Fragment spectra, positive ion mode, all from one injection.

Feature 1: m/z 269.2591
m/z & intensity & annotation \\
57.0701 & 109 & C4H9+ \\
61.0398 & 199 &  \\
64.0975 & 43 &  \\
69.0701 & 208 & C5H9+ \\
73.0398 & 1000 & C2H5N2O+ \\
83.0857 & 225 & C6H11+ \\
84.0938 & 45 &  \\
91.0545 & 47 & C7H7+ \\
97.1014 & 104 & C7H13+ \\
111.1171 & 53 & C8H15+ \\
123.0653 & 38 &  \\
124.1131 & 46 & C8H14N+ \\
127.8389 & 44 &  \\
152.1507 & 36 &  \\
174.0542 & 40 &  \\
180.8729 & 42 &  \\
223.9178 & 41 &  \\
226.2530 & 74 & C15H32N+ loss of HNCO \\
269.2592 & 445 & C16H33N2O+ (precursor) \\
Assignment: C16H33N2O+; most likely C16H32N2O as [M+H]+. No structure assigned. Confidence 0.80. RT 29.0 min.

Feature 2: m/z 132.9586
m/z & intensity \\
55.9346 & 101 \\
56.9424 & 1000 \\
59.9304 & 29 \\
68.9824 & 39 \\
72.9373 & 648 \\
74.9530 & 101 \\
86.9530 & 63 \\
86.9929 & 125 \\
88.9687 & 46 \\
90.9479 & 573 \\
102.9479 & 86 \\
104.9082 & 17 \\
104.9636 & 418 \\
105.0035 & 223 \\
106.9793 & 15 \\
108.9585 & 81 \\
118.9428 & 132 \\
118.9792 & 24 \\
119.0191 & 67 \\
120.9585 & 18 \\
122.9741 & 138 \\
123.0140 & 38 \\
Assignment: Reads as inorganic or metal-containing ion. Confidence 0.80. RT 29.0 min.

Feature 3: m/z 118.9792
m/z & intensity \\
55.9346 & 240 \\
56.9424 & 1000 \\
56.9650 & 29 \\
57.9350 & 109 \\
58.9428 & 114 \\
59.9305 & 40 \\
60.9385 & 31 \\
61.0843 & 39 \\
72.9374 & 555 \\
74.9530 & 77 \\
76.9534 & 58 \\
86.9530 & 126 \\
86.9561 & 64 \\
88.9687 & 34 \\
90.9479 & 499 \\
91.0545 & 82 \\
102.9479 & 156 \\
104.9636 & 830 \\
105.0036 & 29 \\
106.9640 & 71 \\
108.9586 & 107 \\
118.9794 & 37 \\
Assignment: Reads as inorganic or metal-containing ion. Confidence 0.80. RT 29.0 min.

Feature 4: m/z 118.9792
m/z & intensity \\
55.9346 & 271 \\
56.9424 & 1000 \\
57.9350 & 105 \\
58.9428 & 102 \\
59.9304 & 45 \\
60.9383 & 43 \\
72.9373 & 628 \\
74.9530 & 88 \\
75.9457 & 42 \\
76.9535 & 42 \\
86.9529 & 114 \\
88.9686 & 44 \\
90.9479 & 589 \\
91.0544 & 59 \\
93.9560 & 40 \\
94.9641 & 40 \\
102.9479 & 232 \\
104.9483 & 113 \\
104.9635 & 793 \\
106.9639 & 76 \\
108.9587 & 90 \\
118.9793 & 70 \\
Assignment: Reads as inorganic or metal-containing ion. Confidence 0.80. RT 29.0 min.

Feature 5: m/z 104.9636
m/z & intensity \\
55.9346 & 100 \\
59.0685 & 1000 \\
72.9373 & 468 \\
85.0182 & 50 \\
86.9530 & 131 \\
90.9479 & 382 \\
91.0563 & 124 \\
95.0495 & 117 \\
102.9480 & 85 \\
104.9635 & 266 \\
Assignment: Precursor loses H2O to 86.9530, CH4O to 72.9373. RT 29.0 min.

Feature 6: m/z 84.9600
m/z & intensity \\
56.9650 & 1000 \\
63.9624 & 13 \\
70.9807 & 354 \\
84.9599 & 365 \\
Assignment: Reads as calcium adduct ion (CaCHO2+). This scan alone may not settle the call. Confidence 0.92. RT 29.0 min.

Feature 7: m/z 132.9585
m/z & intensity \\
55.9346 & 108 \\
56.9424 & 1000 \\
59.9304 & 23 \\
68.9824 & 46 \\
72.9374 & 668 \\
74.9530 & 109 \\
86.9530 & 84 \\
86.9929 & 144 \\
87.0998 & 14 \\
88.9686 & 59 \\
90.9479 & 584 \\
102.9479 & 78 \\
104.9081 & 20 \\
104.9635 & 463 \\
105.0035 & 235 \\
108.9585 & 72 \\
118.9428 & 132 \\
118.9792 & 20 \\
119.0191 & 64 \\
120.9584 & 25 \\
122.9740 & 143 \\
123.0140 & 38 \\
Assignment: Reads as inorganic or metal-containing ion. Confidence 0.80. RT 29.0 min.

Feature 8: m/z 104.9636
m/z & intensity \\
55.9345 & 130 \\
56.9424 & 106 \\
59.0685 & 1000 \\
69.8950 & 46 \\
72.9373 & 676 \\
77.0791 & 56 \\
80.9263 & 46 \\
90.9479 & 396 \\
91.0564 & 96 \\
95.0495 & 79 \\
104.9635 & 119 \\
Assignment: Precursor loses CH4O to 72.9373. RT 28.9 min.

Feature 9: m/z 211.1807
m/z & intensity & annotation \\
55.0544 & 113 & C4H7+ \\
57.0701 & 109 & C4H9+ \\
67.0544 & 165 & C5H7+ \\
69.0701 & 140 & C5H9+ \\
70.0654 & 59 & C4H8N+ \\
73.0399 & 292 & C2H5N2O+ \\
81.0701 & 142 & C6H9+ \\
83.0858 & 62 & C6H11+ \\
84.0810 & 120 & C5H10N+ \\
95.0858 & 486 & C7H11+ \\
98.0600 & 59 & C5H8NO+ \\
98.0966 & 139 & C6H12N+ \\
99.0554 & 118 & C4H7N2O+ \\
109.1014 & 305 & C8H13+ \\
112.1122 & 78 & C7H14N+ loss of C5H9NO \\
113.0712 & 126 & C5H9N2O+ loss of C7H14 \\
123.1166 & 48 & C9H15+ loss of C3H8N2O \\
127.0868 & 1000 & C6H11N2O+ loss of C6H12 \\
141.1026 & 178 & C7H13N2O+ loss of C5H10 \\
151.1482 & 202 & C11H19+ loss of CH4N2O \\
168.1749 & 333 & C11H22N+ loss of HNCO \\
211.1809 & 812 & C12H23N2O+ (precursor) \\
Assignment: C12H23N2O+; most likely C12H22N2O as [M+H]+. No structure assigned. Confidence 0.81. RT 29.0 min.

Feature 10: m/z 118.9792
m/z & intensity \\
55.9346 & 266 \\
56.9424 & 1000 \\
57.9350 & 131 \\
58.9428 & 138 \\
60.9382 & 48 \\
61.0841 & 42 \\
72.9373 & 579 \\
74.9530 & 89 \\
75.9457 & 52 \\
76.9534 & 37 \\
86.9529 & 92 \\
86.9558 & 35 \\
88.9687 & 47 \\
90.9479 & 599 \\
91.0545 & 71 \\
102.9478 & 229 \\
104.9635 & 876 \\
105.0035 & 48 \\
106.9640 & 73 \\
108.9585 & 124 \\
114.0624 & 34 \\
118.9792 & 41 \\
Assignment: Reads as inorganic or metal-containing ion. Confidence 0.80. RT 28.9 min.

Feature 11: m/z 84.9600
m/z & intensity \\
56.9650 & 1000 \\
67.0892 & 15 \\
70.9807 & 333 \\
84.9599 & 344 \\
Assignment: Reads as calcium adduct ion (CaCHO2+). This scan alone may not settle the call. Confidence 0.92. RT 28.9 min.

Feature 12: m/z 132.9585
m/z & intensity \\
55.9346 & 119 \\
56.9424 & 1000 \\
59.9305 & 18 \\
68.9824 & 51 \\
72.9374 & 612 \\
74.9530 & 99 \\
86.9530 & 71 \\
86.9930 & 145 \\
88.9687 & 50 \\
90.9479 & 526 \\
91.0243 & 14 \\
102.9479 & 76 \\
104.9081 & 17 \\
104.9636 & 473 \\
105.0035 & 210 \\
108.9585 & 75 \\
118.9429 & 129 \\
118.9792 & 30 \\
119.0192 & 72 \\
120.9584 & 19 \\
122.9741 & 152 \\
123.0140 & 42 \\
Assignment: Reads as inorganic or metal-containing ion. Confidence 0.80. RT 28.9 min.

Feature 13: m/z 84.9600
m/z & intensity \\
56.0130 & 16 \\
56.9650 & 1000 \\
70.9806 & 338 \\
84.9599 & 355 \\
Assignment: Reads as calcium adduct ion (CaCHO2+). This scan alone may not settle the call. Confidence 0.92. RT 29.0 min.

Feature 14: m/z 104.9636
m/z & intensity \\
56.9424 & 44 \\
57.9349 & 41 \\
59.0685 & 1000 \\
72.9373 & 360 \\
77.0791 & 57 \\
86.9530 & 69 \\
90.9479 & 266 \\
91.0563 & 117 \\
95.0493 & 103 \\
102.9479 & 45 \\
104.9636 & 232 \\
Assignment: Precursor loses CH4O to 72.9373. RT 29.0 min.

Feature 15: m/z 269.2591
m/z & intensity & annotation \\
57.0701 & 62 & C4H9+ \\
61.0398 & 156 &  \\
66.0852 & 22 &  \\
67.0385 & 26 &  \\
67.0544 & 26 &  \\
69.0701 & 186 & C5H9+ \\
71.0858 & 73 & C5H11+ \\
73.0399 & 1000 & C2H5N2O+ \\
81.0701 & 41 & C6H9+ \\
83.0858 & 274 & C6H11+ \\
85.1015 & 33 &  \\
95.0854 & 24 &  \\
97.0562 & 27 &  \\
97.1014 & 126 & C7H13+ \\
111.1168 & 44 & C8H15+ \\
121.1456 & 24 &  \\
226.2534 & 64 & C15H32N+ loss of HNCO \\
269.2592 & 517 & C16H33N2O+ (precursor) \\
Assignment: C16H33N2O+; most likely C16H32N2O as [M+H]+. No structure assigned. Confidence 0.82. RT 29.0 min.

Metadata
Organism or sample type: Mus musculus
Instrument: Orbitrap ID-X
Preparation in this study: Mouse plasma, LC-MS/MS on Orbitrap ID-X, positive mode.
Sample: material: plasma; method: positive mode, Orbitrap ID-X; treatment: Daboia russelii venom; time: 6 h
Dataset: Snake Metabolomics bothrops Daboia
